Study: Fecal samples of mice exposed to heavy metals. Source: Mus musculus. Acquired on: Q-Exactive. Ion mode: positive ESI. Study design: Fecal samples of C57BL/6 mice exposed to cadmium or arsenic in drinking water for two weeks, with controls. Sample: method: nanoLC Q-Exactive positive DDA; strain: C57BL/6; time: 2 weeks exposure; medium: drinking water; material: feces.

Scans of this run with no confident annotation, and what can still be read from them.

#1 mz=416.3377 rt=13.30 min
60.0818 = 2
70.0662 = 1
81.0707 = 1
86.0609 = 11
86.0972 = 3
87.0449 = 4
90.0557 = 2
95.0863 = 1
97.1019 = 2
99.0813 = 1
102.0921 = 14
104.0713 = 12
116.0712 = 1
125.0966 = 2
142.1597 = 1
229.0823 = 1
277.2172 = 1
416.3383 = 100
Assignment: Candidate ion formulas, none certain: C23H46NO5+ (score 0.84, explains 88%). If C23H46NO5+: assigned ions: 142.1597 C9H20N+, 125.0966 C8H13O+, 116.0712 C5H10NO2+, 104.0713 C4H10NO2+, 102.0921 C5H12NO+, 99.0813 C6H11O+, 97.1019 C7H13+, 95.0863 C7H11+, 90.0557 C3H8NO2+, 87.0449 C4H7O2+, 86.0972 C5H12N+, 86.0609 C4H8NO+, 81.0707 C6H9+, 70.0662 C4H8N+, 60.0818 C3H10N+. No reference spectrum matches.

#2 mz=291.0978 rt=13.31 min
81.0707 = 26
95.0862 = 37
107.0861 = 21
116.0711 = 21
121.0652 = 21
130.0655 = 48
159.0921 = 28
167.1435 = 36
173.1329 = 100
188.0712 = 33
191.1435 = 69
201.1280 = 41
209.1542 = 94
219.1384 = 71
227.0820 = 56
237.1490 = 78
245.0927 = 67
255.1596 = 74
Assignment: Composition C14H15N2O5+; not identified further. This scan alone may not settle the call. Some main peaks are unassigned, so the spectrum may be mixed.

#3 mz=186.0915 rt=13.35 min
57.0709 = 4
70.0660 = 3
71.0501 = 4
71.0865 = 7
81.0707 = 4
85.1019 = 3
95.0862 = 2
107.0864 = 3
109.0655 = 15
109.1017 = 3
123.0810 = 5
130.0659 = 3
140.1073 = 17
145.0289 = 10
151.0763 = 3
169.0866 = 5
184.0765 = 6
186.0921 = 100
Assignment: Low-mass fragments fit 130.0659 C9H8N+, 123.0810 C8H11O+, 109.1017 C8H13+, 109.0655 C7H9O+, 107.0864 C8H11+, 95.0862 C7H11+, 81.0707 C6H9+, 71.0865 C5H11+, 71.0501 C4H7O+, 70.0660 C4H8N+. Often a marker: 130.0659 (indole methylene), 70.0660 (proline immonium); isomers are possible. No confident formula. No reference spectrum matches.

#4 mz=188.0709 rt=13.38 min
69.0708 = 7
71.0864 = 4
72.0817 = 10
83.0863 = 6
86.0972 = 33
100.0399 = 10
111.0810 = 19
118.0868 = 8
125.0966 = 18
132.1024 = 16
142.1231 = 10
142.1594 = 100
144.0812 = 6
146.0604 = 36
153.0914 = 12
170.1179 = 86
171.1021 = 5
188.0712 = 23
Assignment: Composition C11H10NO2+; not identified further. This scan alone may not settle the call. Some main peaks are unassigned, so the spectrum may be mixed.

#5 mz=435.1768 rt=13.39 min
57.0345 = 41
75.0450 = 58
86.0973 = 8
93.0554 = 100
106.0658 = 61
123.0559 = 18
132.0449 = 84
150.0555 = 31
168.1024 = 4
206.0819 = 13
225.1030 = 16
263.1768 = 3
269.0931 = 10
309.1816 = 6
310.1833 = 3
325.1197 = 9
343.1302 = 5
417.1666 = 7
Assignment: Likely formula C21H26N2O8 ([M+H]+, ion C21H27N2O8+). Class: Benzene and substituted derivatives.
Peak assignments: 57.0345: C3H5O+ | 75.0450: C3H7O2+ | 86.0973: C5H12N+ | 93.0554: C3H9O3+ | 106.0658: C7H8N+ | 123.0559: C6H7N2O+ | 132.0449: C8H6NO+ | 150.0555: C8H8NO2+ | 168.1024: C9H14NO2+ | 206.0819: C11H12NO3+ | 225.1030: C14H13N2O+ | 269.0931: C15H13N2O3+ | 325.1197: C18H17N2O4+ | 343.1302: C18H19N2O5+ | 417.1666: C21H25N2O7+
Structure candidates for C21H26N2O8 [M+H]+, most likely first: O=C(Nc1ccc(Cc2ccc(NC(=O)OCC(O)CO)cc2)cc1)OCC(O)CO (in silico): 20% | O=C(Nc1ccc(Cc2ccc(NC(=O)OC(CO)CO)cc2)cc1)OC(CO)CO: 3% | none of these: 77%

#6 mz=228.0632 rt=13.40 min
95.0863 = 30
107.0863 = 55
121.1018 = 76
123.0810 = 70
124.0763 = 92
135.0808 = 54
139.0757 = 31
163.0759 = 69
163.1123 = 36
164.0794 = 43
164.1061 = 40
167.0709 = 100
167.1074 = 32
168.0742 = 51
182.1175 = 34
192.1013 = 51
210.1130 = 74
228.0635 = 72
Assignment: Best ion formula, uncertain: C11H11NNaO3+. Another ion of the same compound would help confirm this.

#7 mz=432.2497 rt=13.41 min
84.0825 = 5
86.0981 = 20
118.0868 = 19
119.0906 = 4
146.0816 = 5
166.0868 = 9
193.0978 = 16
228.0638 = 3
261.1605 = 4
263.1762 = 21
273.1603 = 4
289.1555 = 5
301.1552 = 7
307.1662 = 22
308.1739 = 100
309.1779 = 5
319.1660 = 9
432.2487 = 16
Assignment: Candidate ion formulas, none certain: C23H34N3O5+ (score 0.75, explains 74%). The first would be C23H33N3O5 as [M+H]+. If C23H34N3O5+: fragment formulas: 319.1660 C17H23N2O4+, 307.1662 C16H23N2O4+, 301.1552 C17H21N2O3+, 289.1555 C16H21N2O3+, 263.1762 C15H23N2O2+, 261.1605 C15H21N2O2+, 193.0978 C10H13N2O2+, 166.0868 C9H12NO2+, 146.0816 C6H12NO3+, 118.0868 C5H12NO2+. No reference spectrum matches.

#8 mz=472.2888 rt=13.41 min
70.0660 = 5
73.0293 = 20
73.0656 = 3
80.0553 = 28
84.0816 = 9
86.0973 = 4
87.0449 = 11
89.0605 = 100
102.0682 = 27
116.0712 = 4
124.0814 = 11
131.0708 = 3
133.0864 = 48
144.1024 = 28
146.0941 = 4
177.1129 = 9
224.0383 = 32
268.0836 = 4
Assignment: Low-mass fragments fit 144.1024 C7H14NO2+, 133.0864 C6H13O3+, 89.0605 C4H9O2+, 87.0449 C4H7O2+, 84.0816 C5H10N+, 73.0293 C3H5O2+. Often a marker: 133.0864 (polyethylene glycol unit), 89.0605 (polyethylene glycol unit); isomers are possible. Candidate ion formulas, none certain: C22H43NNaO8+ (score 0.27, explains 81%). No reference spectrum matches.

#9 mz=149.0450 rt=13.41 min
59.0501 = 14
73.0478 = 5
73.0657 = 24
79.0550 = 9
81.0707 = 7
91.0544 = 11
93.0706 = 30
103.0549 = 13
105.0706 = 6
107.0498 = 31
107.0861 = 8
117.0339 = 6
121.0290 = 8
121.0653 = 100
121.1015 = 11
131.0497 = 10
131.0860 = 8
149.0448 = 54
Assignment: Low-mass fragments fit 79.0550 C6H7+, 73.0657 C4H9O+. No confident formula. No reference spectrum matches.

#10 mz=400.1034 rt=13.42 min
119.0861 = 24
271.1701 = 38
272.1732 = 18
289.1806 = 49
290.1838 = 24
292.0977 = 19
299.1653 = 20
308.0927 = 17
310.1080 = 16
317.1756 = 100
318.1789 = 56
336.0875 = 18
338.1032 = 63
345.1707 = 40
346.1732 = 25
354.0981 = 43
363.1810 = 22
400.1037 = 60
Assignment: Likely formula C20H17NO8 ([M+H]+, ion C20H18NO8+). Some main peaks are unassigned, so the spectrum may be mixed.

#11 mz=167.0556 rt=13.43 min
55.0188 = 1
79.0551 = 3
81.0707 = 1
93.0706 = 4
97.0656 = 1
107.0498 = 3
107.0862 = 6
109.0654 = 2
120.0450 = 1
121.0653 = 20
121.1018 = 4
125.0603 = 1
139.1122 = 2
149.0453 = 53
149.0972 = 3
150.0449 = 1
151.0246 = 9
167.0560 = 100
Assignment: Reads as siloxane background ion.

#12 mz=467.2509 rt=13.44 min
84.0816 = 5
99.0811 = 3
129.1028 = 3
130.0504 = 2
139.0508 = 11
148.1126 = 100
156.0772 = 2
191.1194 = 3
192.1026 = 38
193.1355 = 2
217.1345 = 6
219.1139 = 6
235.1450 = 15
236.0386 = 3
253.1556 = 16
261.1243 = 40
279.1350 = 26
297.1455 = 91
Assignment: Low-mass fragments fit 148.1126 C10H14N+, 139.0508 C6H7N2O2+. Candidate ion formulas, none certain: C22H35N4O7+ (score 0.31, explains 98%). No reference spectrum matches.

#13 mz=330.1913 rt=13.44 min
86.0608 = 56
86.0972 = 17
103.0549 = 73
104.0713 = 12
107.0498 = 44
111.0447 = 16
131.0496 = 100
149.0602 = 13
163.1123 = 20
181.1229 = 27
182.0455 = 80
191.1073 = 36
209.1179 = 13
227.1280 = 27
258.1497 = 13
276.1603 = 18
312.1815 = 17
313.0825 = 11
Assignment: Best ion formula, uncertain: C16H28NO6+.
Peak assignments: 86.0608: C4H8NO+ | 86.0972: C5H12N+ | 103.0549: C8H7+ | 104.0713: C4H10NO2+ | 107.0498: C7H7O+ | 111.0447: C6H7O2+ | 131.0496: C9H7O+ | 149.0602: C9H9O2+ | 163.1123: C11H15O+ | 181.1229: C11H17O2+ | 209.1179: C12H17O3+ | 227.1280: C12H19O4+ | 258.1497: C16H20NO2+ | 276.1603: C16H22NO3+ | 312.1815: C16H26NO5+

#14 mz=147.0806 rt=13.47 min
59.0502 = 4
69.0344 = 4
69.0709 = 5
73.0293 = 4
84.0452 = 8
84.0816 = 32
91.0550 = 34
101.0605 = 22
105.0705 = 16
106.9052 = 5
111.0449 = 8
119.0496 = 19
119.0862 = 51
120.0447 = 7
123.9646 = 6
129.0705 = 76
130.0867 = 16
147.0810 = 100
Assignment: Losses from the precursor: H2O to 129.0705, CO to 119.0862, C2H4 to 119.0496, C2H2O to 105.0705. Low-mass fragments fit 129.0705 C10H9+, 119.0862 C9H11+, 105.0705 C8H9+, 91.0550 C7H7+, 84.0816 C5H10N+, 69.0709 C5H9+, 69.0344 C4H5O+. Often a marker: 91.0550 (benzyl or tropylium), 84.0816 (lysine or pipecolate immonium); isomers are possible. No confident formula. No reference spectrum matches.

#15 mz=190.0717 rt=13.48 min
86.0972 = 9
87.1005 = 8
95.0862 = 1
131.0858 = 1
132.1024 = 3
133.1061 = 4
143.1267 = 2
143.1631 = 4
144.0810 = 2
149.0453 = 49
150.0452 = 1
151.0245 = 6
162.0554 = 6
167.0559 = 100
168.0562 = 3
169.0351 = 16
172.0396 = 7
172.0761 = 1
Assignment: Reads as siloxane background ion.

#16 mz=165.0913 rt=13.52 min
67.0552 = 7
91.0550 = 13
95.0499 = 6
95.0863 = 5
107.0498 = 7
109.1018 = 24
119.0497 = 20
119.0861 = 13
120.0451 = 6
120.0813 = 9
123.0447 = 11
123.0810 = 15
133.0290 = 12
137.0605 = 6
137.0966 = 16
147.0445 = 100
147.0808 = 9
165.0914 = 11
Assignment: Composition C10H13O2+; not identified further.

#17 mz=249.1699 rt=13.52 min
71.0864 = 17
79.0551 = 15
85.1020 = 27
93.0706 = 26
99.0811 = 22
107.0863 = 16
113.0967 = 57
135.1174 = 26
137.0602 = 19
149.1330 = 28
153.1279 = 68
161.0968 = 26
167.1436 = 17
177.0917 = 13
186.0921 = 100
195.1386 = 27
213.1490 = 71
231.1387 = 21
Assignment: Composition C12H25O5+; not identified further. Another ion of the same compound would help confirm this.
Peak assignments: 71.0864: C5H11+ | 79.0551: C6H7+ | 85.1020: C6H13+ | 93.0706: C7H9+ | 99.0811: C6H11O+ | 107.0863: C8H11+ | 113.0967: C7H13O+ | 135.1174: C10H15+ | 149.1330: C11H17+ | 153.1279: C10H17O+ | 161.0968: C11H13O+ | 167.1436: C11H19O+ | 195.1386: C12H19O2+ | 213.1490: C12H21O3+

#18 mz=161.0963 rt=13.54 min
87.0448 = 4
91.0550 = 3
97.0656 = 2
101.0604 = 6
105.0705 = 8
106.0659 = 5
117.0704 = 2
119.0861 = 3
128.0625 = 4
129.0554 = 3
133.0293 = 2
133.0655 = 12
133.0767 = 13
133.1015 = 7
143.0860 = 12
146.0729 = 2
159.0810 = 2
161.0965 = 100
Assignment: Best ion formula, uncertain: C11H13O+.
Peak assignments: 91.0550: C7H7+ | 97.0656: C6H9O+ | 105.0705: C8H9+ | 117.0704: C9H9+ | 119.0861: C9H11+ | 128.0625: C10H8+• | 133.0655: C9H9O+ | 133.1015: C10H13+ | 143.0860: C11H11+ | 146.0729: C10H10O+• | 161.0965: C11H13O+ (precursor)

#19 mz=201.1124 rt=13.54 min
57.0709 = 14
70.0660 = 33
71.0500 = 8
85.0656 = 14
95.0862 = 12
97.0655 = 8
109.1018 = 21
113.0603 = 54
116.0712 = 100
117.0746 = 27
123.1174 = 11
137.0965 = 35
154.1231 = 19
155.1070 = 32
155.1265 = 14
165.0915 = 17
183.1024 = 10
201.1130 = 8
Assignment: Losses from the precursor: H2O to 183.1024, 2 H2O to 165.0915, CH2O2 to 155.1070, CH2O2 + H2O to 137.0965. Low-mass fragments fit 137.0965 C9H13O+, 123.1174 C9H15+, 113.0603 C6H9O2+, 109.1018 C8H13+, 97.0655 C6H9O+, 95.0862 C7H11+, 85.0656 C5H9O+, 71.0500 C4H7O+, 70.0660 C4H8N+. Often a marker: 70.0660 (proline immonium); isomers are possible. No confident formula. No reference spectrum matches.

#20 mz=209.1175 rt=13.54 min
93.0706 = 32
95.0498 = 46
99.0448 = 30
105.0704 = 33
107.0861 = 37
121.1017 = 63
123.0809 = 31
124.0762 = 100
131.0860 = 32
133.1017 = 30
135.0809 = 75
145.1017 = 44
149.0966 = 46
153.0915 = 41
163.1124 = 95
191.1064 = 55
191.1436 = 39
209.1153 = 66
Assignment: Losses from the precursor: H2O to 191.1064, CH2O2 to 163.1124, C2H4O2 to 149.0966, CH2O2 + H2O to 145.1017. Low-mass fragments fit 163.1124 C11H15O+, 149.0966 C10H13O+, 145.1017 C11H13+, 135.0809 C9H11O+, 133.1017 C10H13+, 131.0860 C10H11+, 123.0809 C8H11O+, 121.1017 C9H13+, 107.0861 C8H11+, 105.0704 C8H9+, 99.0448 C5H7O2+, 95.0498 C6H7O+, 93.0706 C7H9+. No confident formula. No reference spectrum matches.

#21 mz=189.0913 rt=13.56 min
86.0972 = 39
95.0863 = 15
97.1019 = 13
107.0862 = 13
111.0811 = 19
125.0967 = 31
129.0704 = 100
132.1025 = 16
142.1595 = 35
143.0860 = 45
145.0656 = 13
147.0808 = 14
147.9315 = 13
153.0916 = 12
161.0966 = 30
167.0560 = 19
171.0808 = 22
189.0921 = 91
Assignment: Losses from the precursor: H2O to 171.0808, CO to 161.0966, CH2O2 to 143.0860, C2H4O2 to 129.0704. Low-mass fragments fit 143.0860 C11H11+, 129.0704 C10H9+, 125.0967 C8H13O+, 111.0811 C7H11O+, 107.0862 C8H11+, 95.0863 C7H11+, 86.0972 C5H12N+. Often a marker: 86.0972 (leucine or isoleucine immonium); isomers are possible. No confident formula. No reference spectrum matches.

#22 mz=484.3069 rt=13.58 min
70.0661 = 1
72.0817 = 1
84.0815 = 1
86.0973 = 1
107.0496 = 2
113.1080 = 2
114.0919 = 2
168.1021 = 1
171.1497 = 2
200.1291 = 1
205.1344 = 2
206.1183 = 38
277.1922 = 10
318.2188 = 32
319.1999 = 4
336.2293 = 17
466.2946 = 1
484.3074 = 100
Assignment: Low-mass fragments fit 114.0919 C6H12NO+, 107.0496 C7H7O+. No confident formula. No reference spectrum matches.

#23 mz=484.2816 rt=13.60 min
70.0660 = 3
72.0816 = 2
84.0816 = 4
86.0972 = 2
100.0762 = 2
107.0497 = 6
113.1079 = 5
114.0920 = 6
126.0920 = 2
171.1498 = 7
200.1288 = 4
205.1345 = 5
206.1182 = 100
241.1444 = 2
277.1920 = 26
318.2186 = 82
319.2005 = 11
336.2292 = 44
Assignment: [M+H]+ of C27H37N3O5; a weak lead is CC(=O)NCCCCN(CCCNC(=O)CCc1ccc(O)cc1)C(=O)CCc1ccc(O)cc1 or something close to it. Class: Phenols.
Peak assignments: 84.0816: C5H10N+ | 107.0497: C7H7O+ | 113.1079: C6H13N2+ | 114.0920: C6H12NO+ | 171.1498: C9H19N2O+ | 200.1288: C10H18NO3+ | 205.1345: C12H17N2O+ | 206.1182: C12H16NO2+ | 277.1920: C16H25N2O2+ | 318.2186: C18H28N3O2+ | 336.2292: C18H30N3O3+
Structure candidates for C27H37N3O5 [M+H]+, most likely first: CC(=O)NCCCCN(CCCNC(=O)CCc1ccc(O)cc1)C(=O)CCc1ccc(O)cc1: 39% | none of these: 61%

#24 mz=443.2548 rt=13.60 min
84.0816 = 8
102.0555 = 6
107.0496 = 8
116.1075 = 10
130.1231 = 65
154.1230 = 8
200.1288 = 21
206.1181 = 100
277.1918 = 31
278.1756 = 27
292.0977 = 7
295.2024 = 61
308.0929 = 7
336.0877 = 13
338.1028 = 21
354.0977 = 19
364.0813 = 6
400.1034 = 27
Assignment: Best ion formula, uncertain: C25H35N2O5+.
Peak assignments: 84.0816: C5H10N+ | 102.0555: C4H8NO2+ | 107.0496: C7H7O+ | 116.1075: C6H14NO+ | 130.1231: C7H16NO+ | 154.1230: C9H16NO+ | 200.1288: C10H18NO3+ | 206.1181: C12H16NO2+ | 277.1918: C16H25N2O2+ | 278.1756: C16H24NO3+ | 295.2024: C16H27N2O3+

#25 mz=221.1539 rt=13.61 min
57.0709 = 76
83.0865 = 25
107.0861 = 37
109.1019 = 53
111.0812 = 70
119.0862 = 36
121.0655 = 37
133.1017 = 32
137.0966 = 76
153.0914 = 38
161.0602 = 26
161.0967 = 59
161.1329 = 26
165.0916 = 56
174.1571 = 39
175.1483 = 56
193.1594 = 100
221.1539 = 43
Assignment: Possibly a dimer of the ion at 111.0812. Losses from the precursor: CO to 193.1594, CH2O2 to 175.1483, C4H8 to 165.0916, C5H8 to 153.0914. Low-mass fragments fit 161.1329 C12H17+, 137.0966 C9H13O+, 133.1017 C10H13+, 121.0655 C8H9O+, 119.0862 C9H11+, 111.0812 C7H11O+, 109.1019 C8H13+, 107.0861 C8H11+, 83.0865 C6H11+. No confident formula. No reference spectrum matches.
